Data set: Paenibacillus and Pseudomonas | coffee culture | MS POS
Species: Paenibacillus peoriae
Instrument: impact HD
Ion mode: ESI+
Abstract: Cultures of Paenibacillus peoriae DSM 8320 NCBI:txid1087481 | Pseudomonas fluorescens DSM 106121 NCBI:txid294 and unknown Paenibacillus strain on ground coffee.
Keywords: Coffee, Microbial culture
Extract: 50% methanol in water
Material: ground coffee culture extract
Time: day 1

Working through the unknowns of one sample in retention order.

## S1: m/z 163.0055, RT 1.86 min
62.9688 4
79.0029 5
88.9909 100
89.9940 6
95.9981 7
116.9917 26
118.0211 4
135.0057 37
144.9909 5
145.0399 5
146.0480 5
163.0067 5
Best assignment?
Reads as metal adduct ion.

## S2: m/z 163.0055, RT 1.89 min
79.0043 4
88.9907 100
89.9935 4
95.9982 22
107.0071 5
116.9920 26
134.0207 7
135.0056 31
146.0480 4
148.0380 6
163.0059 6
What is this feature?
Reads as metal adduct ion.

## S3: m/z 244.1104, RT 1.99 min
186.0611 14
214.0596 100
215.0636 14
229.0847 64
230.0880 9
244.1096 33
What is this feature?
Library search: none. Ranked ion formulas (unconfirmed): C13H14N3O2+, score 0.12.

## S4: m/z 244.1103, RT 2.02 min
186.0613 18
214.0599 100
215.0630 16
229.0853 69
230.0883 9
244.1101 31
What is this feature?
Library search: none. Ranked ion formulas (unconfirmed): C13H14N3O2+, score 0.12.

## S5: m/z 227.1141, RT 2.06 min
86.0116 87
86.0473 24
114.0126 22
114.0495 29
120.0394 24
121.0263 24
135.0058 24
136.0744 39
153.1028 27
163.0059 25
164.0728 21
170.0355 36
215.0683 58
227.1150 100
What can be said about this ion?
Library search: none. Formula: undetermined. Low-mass fragments fit 153.1028 C8H13N2O+.

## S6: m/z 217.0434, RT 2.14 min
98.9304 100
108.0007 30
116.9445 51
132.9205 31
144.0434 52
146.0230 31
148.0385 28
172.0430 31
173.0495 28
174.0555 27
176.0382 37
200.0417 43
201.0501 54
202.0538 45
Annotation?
Reads as inorganic or metal-containing ion. A better scan would help confirm this.

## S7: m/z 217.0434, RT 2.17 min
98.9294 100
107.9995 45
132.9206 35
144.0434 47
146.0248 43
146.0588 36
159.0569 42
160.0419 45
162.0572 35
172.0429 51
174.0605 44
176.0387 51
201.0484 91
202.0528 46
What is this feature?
Reads as inorganic or metal-containing ion. A better scan would help confirm this.

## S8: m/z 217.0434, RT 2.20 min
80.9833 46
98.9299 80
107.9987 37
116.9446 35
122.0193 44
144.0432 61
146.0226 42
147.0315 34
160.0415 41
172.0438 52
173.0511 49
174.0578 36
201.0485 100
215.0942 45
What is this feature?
Reads as inorganic or metal-containing ion. A better scan would help confirm this.

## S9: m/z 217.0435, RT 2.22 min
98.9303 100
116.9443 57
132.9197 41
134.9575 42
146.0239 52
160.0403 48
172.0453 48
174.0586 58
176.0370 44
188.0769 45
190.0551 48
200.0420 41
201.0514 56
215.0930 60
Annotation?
Reads as inorganic or metal-containing ion. A better scan would help confirm this.

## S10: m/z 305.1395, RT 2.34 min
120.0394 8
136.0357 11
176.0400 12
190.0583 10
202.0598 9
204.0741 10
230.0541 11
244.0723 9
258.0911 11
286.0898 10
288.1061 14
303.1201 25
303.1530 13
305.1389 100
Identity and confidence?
Ion formula probably C17H21O5+.

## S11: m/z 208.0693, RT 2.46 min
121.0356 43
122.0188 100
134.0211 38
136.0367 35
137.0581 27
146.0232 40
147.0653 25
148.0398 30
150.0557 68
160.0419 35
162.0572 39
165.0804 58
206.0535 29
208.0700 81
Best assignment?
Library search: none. Formula: undetermined.

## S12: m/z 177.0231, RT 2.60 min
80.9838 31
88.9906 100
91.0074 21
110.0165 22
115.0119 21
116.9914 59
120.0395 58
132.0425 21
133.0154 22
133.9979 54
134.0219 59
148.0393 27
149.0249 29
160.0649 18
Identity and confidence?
Reads as calcium adduct ion (CaC5H12NOCl+).

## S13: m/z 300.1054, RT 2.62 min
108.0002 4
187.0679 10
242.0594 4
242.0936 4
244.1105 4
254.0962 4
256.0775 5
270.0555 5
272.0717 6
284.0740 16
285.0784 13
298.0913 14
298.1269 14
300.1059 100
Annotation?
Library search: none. Formula: undetermined. Mass differences fit C2H4 to 272.0717.

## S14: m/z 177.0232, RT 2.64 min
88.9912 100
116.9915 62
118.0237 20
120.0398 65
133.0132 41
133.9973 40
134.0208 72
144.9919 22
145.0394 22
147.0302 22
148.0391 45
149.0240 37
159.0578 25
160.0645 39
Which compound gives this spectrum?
Reads as calcium adduct ion (CaC5H12NOCl+).

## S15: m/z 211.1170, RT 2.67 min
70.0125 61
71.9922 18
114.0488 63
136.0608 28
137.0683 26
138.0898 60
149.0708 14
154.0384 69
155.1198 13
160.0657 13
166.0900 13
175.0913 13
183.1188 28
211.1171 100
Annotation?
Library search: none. Formula: undetermined.

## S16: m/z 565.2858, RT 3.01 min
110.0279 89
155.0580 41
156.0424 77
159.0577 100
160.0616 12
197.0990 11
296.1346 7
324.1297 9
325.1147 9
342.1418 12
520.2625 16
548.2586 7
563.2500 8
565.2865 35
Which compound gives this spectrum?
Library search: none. Ranked ion formulas (unconfirmed): C31H41N4O4S+, score 0.15. Mass differences fit CH3NO to 520.2625.

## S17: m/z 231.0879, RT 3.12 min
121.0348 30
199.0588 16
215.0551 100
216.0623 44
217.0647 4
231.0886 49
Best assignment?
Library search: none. Ranked ion formulas (unconfirmed): C10H15O6+, score 0.46.

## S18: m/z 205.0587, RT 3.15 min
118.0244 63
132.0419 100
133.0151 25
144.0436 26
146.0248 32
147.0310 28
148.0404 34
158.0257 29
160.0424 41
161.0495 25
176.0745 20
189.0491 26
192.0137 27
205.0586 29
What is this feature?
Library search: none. Formula: undetermined.

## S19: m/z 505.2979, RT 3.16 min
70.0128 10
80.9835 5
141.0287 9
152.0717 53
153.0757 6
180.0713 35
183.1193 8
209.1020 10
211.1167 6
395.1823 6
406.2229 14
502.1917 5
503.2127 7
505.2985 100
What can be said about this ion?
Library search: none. Formula: undetermined. Low-mass fragments fit 152.0717 C8H10NO2+, 141.0287 C5H5N2O3+.

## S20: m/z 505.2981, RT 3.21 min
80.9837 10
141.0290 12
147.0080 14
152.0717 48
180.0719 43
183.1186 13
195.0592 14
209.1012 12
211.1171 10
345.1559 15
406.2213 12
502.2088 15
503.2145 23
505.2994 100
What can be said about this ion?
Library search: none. Formula: undetermined. Low-mass fragments fit 152.0717 C8H10NO2+, 141.0290 C5H5N2O3+.

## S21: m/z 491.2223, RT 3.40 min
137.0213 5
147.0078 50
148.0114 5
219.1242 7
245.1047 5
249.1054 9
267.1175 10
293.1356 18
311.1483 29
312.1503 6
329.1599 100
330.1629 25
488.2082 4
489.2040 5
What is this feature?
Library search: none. Ranked ion formulas (unconfirmed): C25H35N2O6S+, score 0.14.

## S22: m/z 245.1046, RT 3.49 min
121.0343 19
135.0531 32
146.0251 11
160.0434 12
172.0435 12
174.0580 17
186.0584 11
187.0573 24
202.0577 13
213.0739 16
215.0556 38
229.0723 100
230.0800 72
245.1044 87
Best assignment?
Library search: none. Ranked ion formulas (unconfirmed): C12H13N4O2+, score 0.11.

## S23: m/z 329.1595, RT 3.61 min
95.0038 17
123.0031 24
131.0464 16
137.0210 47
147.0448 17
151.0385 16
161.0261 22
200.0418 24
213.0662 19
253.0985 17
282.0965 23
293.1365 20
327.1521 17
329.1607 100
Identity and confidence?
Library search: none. Formula: undetermined. Mass differences fit 2 H2O to 293.1365.

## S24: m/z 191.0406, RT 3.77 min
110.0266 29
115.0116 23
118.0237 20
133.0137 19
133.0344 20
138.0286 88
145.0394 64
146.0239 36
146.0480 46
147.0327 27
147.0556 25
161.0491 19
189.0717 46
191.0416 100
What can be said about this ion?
Reads as calcium adduct ion (CaC6H15O2S+).

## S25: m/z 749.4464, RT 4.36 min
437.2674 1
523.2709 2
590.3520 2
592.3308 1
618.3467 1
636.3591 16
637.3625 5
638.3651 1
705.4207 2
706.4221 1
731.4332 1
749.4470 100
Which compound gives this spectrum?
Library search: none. Ranked ion formulas (unconfirmed): C36H65N2O14+, score 0.10.

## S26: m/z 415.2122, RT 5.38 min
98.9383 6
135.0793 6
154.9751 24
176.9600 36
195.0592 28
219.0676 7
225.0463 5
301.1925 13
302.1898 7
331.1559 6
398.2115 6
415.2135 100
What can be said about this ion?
Ion formula probably C24H31O6+. Another ion of the same compound would help confirm this.

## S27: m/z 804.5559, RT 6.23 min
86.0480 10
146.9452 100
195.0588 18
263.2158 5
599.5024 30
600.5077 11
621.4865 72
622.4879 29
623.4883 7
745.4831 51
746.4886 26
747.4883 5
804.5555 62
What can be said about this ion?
Ion formula probably C44H80NNaO8P+. Class: Glycerophospholipids.
Assigned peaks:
146.9452: CHNaO5P+
745.4831: C41H71NaO8P+
746.4886: C41H72NaO8P+•
804.5555: precursor

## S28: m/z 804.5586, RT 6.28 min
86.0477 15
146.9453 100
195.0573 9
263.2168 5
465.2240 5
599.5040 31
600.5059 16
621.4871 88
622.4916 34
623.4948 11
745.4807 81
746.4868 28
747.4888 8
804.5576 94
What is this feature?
Ion formula probably C44H80NNaO8P+. Class: Glycerophospholipids.
Assigned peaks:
146.9453: CHNaO5P+
600.5059: C33H72NNaO4P+
745.4807: C41H71NaO8P+
804.5576: precursor

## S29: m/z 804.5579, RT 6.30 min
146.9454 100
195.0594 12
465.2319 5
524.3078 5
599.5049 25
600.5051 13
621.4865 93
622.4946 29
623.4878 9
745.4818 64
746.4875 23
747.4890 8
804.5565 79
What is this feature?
Ion formula probably C44H80NNaO8P+. Class: Glycerophospholipids.
Assigned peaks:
146.9454: CHNaO5P+
524.3078: C26H48NNaO6P+
600.5051: C33H72NNaO4P+
745.4818: C41H71NaO8P+
804.5565: precursor
